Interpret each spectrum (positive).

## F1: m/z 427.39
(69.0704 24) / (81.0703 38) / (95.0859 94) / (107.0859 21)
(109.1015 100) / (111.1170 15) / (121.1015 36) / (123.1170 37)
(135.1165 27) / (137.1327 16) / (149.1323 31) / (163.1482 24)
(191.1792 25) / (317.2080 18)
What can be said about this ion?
Small ions: 163.1482 C12H19+, 149.1323 C11H17+, 137.1327 C10H17+, 135.1165 C10H15+, 123.1170 C9H15+, 111.1170 C8H15+, 109.1015 C8H13+, 107.0859 C8H11+, 95.0859 C7H11+, 81.0703 C6H9+, 69.0704 C5H9+. No confident formula. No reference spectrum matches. Elutes at 10.2 min.

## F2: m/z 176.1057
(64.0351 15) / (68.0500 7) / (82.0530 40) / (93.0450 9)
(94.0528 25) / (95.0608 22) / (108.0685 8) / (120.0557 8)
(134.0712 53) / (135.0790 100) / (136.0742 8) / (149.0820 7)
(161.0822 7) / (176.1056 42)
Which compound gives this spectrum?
Small ions: 161.0822 C8H9N4+, 149.0820 C7H9N4+, 134.0712 C7H8N3+, 120.0557 C6H6N3+, 68.0500 C4H6N+. No confident formula. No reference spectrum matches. Elutes at 10.2 min.

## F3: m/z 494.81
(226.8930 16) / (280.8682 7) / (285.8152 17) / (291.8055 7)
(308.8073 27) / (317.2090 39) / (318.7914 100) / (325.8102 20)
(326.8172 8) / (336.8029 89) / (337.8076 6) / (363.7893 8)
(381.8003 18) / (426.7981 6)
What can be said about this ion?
Likely inorganic or metal-containing ion. Confidence 0.80. Elutes at 10.1 min.

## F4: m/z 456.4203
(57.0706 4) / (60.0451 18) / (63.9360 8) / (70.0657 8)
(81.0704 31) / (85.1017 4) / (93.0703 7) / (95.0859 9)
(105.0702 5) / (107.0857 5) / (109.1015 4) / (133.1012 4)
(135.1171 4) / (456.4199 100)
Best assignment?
Small ions: 135.1171 C10H15+, 109.1015 C8H13+, 107.0857 C8H11+, 105.0702 C8H9+, 95.0859 C7H11+, 93.0703 C7H9+, 85.1017 C6H13+, 81.0704 C6H9+, 70.0657 C4H8N+. No confident formula. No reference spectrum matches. Elutes at 10.3 min.

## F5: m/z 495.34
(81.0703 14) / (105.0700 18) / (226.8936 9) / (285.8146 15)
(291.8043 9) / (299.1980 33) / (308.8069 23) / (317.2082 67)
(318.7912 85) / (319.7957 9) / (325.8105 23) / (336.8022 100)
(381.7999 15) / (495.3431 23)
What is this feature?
Small ions: 105.0700 C8H9+, 81.0703 C6H9+. No confident formula. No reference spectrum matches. Elutes at 10.3 min.

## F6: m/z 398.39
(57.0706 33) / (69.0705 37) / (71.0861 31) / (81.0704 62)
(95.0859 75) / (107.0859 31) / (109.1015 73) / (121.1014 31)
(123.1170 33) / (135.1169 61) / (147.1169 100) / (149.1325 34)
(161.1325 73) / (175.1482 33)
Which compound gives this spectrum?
Small ions: 161.1325 C12H17+, 149.1325 C11H17+, 147.1169 C11H15+, 135.1169 C10H15+, 123.1170 C9H15+, 109.1015 C8H13+, 107.0859 C8H11+, 95.0859 C7H11+, 81.0704 C6H9+, 71.0861 C5H11+, 69.0705 C5H9+. No confident formula. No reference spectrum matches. Elutes at 10.3 min.

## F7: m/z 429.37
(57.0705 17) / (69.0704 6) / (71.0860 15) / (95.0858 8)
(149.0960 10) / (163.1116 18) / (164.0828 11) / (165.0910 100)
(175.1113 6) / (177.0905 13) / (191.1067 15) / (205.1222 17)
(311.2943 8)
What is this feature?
Small ions: 163.1116 C11H15O+, 149.0960 C10H13O+, 95.0858 C7H11+, 71.0860 C5H11+, 69.0704 C5H9+, 57.0705 C4H9+. No confident formula. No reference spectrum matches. Elutes at 10.2 min.

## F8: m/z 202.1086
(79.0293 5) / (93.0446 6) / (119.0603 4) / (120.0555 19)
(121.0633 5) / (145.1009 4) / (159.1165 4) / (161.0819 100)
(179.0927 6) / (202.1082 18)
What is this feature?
Small ions: 161.0819 C8H9N4+, 120.0555 C6H6N3+, 93.0446 C5H5N2+, 79.0293 C4H3N2+. No confident formula. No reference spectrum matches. Elutes at 10.3 min.

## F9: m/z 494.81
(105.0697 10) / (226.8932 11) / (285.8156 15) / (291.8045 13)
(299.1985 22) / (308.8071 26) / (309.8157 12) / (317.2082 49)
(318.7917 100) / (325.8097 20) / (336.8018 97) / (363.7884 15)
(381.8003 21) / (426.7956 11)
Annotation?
Likely inorganic or metal-containing ion. Confidence 0.80. Elutes at 10.3 min.

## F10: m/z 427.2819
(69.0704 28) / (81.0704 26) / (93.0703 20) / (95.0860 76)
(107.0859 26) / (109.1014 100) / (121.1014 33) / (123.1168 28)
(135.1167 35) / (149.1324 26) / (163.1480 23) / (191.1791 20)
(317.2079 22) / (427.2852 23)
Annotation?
Small ions: 163.1480 C12H19+, 149.1324 C11H17+, 135.1167 C10H15+, 123.1168 C9H15+, 109.1014 C8H13+, 107.0859 C8H11+, 95.0860 C7H11+, 93.0703 C7H9+, 81.0704 C6H9+, 69.0704 C5H9+. No confident formula. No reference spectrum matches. Elutes at 10.2 min.

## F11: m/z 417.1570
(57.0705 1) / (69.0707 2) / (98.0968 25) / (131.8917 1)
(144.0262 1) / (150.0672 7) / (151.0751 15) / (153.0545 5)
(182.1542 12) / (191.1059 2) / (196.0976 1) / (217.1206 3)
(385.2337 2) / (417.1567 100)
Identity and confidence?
Small ions: 153.0545 C8H9O3+, 98.0968 C6H12N+. No confident formula. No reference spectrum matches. Elutes at 10.3 min.

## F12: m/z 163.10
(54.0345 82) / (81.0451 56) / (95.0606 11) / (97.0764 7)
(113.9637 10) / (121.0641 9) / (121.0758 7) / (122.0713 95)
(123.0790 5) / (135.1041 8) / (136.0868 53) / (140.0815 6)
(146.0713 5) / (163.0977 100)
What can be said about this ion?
Small ions: 95.0606 C5H7N2+, 81.0451 C4H5N2+. No confident formula. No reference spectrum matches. Elutes at 10.2 min.

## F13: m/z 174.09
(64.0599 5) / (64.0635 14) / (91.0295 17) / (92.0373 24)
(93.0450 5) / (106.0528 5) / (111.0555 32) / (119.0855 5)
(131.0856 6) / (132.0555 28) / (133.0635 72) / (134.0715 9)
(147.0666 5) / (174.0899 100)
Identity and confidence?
Small ions: 147.0666 C7H7N4+, 134.0715 C7H8N3+, 132.0555 C7H6N3+, 131.0856 C10H11+, 119.0855 C9H11+. No confident formula. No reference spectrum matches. Elutes at 10.2 min.

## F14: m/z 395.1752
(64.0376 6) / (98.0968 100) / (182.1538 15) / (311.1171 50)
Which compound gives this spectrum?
Small ions: 98.0968 C6H12N+. No confident formula. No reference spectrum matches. Elutes at 10.2 min.

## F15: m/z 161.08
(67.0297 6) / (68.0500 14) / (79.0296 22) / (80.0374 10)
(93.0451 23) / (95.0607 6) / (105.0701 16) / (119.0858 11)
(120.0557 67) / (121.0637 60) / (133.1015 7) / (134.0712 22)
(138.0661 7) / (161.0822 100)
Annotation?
Small ions: 95.0607 C5H7N2+, 93.0451 C5H5N2+, 79.0296 C4H3N2+, 68.0500 C4H6N+, 67.0297 C3H3N2+. No confident formula. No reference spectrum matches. Elutes at 10.2 min.

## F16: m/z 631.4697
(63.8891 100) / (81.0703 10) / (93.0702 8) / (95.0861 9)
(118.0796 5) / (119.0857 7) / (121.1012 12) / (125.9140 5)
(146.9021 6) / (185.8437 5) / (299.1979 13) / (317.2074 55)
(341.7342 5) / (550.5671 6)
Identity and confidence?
Small ions: 119.0857 C9H11+, 95.0861 C7H11+, 93.0702 C7H9+, 81.0703 C6H9+. No confident formula. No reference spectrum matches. Elutes at 10.2 min.

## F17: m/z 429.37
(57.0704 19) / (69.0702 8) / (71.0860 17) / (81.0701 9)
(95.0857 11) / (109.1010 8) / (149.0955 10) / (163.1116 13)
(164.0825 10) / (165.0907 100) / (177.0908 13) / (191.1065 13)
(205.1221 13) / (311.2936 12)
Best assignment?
Small ions: 163.1116 C11H15O+, 109.1010 C8H13+, 95.0857 C7H11+, 81.0701 C6H9+, 71.0860 C5H11+, 69.0702 C5H9+, 57.0704 C4H9+. No confident formula. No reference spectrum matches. Elutes at 10.3 min.

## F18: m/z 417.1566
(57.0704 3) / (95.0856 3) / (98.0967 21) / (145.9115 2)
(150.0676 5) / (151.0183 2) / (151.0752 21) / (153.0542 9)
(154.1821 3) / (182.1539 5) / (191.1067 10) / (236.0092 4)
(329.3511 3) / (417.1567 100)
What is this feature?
Small ions: 98.0967 C6H12N+, 95.0856 C7H11+, 57.0704 C4H9+. No confident formula. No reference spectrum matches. Elutes at 10.2 min.

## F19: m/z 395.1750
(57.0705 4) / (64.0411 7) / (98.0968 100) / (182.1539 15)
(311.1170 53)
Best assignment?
Small ions: 98.0968 C6H12N+. No confident formula. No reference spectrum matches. Elutes at 10.1 min.

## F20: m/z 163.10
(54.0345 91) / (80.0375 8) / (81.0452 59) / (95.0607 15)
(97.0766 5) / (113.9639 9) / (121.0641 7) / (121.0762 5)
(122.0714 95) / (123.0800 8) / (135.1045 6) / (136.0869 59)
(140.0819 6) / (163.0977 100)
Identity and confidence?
Small ions: 95.0607 C5H7N2+, 81.0452 C4H5N2+. No confident formula. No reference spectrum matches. Elutes at 10.1 min.

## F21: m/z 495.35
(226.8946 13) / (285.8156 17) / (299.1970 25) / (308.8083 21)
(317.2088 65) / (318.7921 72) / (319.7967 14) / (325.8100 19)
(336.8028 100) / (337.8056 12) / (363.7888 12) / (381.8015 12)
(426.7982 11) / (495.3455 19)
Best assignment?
No confident formula. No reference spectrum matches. Elutes at 10.3 min.

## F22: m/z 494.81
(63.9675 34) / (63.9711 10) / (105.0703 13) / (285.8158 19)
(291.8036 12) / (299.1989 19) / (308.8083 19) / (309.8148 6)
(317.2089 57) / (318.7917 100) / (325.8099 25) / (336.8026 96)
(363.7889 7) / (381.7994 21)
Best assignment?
Likely inorganic or metal-containing ion. Confidence 0.80. Elutes at 10.3 min.

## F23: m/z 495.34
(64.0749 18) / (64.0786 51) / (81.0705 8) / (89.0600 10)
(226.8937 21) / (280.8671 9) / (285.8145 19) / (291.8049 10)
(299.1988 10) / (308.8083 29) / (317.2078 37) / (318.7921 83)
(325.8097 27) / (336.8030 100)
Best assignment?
Small ions: 89.0600 C4H9O2+, 81.0705 C6H9+. No confident formula. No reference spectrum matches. Elutes at 10.2 min.

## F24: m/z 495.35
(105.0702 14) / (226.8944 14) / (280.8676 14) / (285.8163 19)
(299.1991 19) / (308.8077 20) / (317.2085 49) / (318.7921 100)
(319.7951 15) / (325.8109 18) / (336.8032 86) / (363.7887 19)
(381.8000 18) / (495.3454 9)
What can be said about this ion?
Small ions: 105.0702 C8H9+. No confident formula. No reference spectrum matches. Elutes at 10.2 min.

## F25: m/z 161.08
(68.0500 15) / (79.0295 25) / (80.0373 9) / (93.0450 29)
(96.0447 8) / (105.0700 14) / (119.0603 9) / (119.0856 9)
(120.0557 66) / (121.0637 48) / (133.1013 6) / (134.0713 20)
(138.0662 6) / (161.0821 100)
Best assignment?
Small ions: 96.0447 C5H6NO+, 93.0450 C5H5N2+, 79.0295 C4H3N2+, 68.0500 C4H6N+. No confident formula. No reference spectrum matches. Elutes at 10.2 min.

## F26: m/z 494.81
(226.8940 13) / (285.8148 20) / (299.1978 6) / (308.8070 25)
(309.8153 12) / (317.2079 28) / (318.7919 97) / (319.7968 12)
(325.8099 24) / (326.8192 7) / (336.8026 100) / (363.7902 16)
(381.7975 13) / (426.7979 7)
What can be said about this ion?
Likely inorganic or metal-containing ion. Confidence 0.80. Elutes at 10.2 min.

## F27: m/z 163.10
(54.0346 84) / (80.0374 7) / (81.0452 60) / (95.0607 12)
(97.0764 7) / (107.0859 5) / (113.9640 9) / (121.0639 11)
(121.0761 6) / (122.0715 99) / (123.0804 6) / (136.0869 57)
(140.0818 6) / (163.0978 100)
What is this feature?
Small ions: 123.0804 C8H11O+, 122.0715 C6H8N3+, 107.0859 C8H11+, 95.0607 C5H7N2+, 81.0452 C4H5N2+. No confident formula. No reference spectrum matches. Elutes at 10.3 min.

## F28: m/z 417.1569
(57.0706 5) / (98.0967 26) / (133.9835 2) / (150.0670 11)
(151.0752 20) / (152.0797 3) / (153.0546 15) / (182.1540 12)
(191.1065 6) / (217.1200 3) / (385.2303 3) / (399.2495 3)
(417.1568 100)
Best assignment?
Small ions: 153.0546 C8H9O3+, 98.0967 C6H12N+. No confident formula. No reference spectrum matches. Elutes at 10.1 min.

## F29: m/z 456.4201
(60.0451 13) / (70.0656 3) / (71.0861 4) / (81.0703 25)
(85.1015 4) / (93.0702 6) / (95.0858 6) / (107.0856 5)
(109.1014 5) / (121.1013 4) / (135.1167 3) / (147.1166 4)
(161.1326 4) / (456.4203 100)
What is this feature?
Small ions: 161.1326 C12H17+, 147.1166 C11H15+, 135.1167 C10H15+, 109.1014 C8H13+, 107.0856 C8H11+, 95.0858 C7H11+, 93.0702 C7H9+, 85.1015 C6H13+, 81.0703 C6H9+, 71.0861 C5H11+, 70.0656 C4H8N+. No confident formula. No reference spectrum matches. Elutes at 10.3 min.

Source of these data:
Sample origin: Euphorbiaceae
Mass spectrometer: Q-Exactive Plus
Preparation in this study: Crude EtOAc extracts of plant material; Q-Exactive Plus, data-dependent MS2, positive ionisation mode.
Extract: ethyl acetate
Setting: New Caledonia
Material: plant crude extract
Method: Q-Exactive Plus, ddMS2, positive mode
Study: New Caledonian Euphorbiaceae part1
